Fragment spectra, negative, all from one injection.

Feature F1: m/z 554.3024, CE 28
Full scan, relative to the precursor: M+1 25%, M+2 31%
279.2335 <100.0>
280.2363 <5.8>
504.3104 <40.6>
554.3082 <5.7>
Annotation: Likely the lipid LPC 18:2 (C26H50NO7P, [M+Cl]-). (p = 0.70). It comes off at 4.2 min.
Peaks:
m/z 279.2335 C18H31O2-
m/z 554.3082 C26H50ClNO7P- precursor

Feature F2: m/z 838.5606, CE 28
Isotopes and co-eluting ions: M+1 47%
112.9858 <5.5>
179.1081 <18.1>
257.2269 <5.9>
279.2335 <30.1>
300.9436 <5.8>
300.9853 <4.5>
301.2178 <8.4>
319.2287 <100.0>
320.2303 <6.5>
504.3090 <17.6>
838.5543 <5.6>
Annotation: A weak lead: PC 38:5;O2, C46H82NO10P, [M-H]-. (p = 0.69). It comes off at 4.3 min.
Peaks:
m/z 179.1081 C11H15O2-
m/z 257.2269 C19H29-
m/z 279.2335 C18H31O2-
m/z 301.2178 C20H29O2-
m/z 319.2287 C20H31O3-
m/z 504.3090 C25H47NO7P-
m/z 838.5543 C46H81NO10P- precursor

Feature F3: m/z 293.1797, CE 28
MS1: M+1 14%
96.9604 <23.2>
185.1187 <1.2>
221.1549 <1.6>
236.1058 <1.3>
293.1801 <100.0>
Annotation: Likely formula C14H30O4S ([M-H]-, ion C14H29O4S-). Class: Organic sulfuric acids and derivatives. (p = 0.96). It comes off at 4.3 min.
Peaks:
m/z 96.9604 HO4S-
m/z 185.1187 C10H17O3-
m/z 221.1549 C14H21O2- (H8O2S lost)
m/z 293.1801 C14H29O4S- precursor
Structure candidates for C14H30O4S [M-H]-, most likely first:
Myristyl sulfate, CCCCCCCCCCCCCCOS(=O)(=O)O 30%
sodium-tetradecyl-sulfate, CCCCC(CC)CCC(CC(C)C)OS(=O)(=O)O 11%
other 59%

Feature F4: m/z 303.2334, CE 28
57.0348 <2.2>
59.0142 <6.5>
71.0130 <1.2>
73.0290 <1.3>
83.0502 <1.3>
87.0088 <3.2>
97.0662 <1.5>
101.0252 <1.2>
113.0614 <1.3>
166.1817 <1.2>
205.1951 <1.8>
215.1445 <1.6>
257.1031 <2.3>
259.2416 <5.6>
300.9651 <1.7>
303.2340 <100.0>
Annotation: Best ion formula, uncertain: C20H31O2-. This scan alone may not settle the call. (p = 0.87) The spectrum may be mixed. It comes off at 4.3 min.
Peaks:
m/z 57.0348 C3H5O-
m/z 59.0142 C2H3O2-
m/z 71.0130 C3H3O2-
m/z 73.0290 C3H5O2-
m/z 83.0502 C5H7O-
m/z 97.0662 C6H9O-
m/z 113.0614 C6H9O2-
m/z 215.1445 C15H19O- (C5H12O lost)
m/z 303.2340 C20H31O2- precursor

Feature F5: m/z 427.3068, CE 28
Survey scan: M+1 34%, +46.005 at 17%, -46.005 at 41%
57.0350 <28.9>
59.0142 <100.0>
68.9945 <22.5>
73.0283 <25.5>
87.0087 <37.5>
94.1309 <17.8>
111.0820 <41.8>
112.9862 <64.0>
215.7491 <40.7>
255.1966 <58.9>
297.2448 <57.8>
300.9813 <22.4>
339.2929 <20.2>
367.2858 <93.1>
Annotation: Neutral losses: C2H4O2 to 367.2858. Fragments with one fitting formula: 111.0820 C7H11O-, 87.0087 C3H3O3-, 59.0142 C2H3O2-, 57.0350 C3H5O-. No formula scored well. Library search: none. It comes off at 4.3 min.

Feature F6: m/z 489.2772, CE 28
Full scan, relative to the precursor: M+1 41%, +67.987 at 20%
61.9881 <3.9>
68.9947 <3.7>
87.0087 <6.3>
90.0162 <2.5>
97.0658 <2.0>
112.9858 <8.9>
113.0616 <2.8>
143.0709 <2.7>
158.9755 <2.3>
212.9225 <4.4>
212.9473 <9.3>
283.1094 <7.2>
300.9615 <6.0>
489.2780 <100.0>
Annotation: Fragments with one fitting formula: 113.0616 C6H9O2-, 97.0658 C6H9O-, 87.0087 C3H3O3-. No formula scored well. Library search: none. It comes off at 4.3 min.

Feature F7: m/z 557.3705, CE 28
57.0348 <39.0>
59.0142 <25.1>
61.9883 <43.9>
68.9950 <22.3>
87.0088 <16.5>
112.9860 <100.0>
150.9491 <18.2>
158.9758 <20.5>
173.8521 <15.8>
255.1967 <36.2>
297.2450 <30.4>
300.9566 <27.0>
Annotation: Fragments with one fitting formula: 87.0088 C3H3O3-, 59.0142 C2H3O2-, 57.0348 C3H5O-. No formula scored well. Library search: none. The spectrum may be mixed. It comes off at 4.3 min.

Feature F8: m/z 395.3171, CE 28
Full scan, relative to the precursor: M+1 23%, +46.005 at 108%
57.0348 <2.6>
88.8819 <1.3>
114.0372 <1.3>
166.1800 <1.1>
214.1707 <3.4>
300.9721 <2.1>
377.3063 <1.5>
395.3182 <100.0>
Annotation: Best ion formula, uncertain: C24H43O4-. It comes off at 4.4 min.

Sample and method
Species: Mus musculus
Acquired on: Thermo Q Exactive HF hybrid Orbitrap
Run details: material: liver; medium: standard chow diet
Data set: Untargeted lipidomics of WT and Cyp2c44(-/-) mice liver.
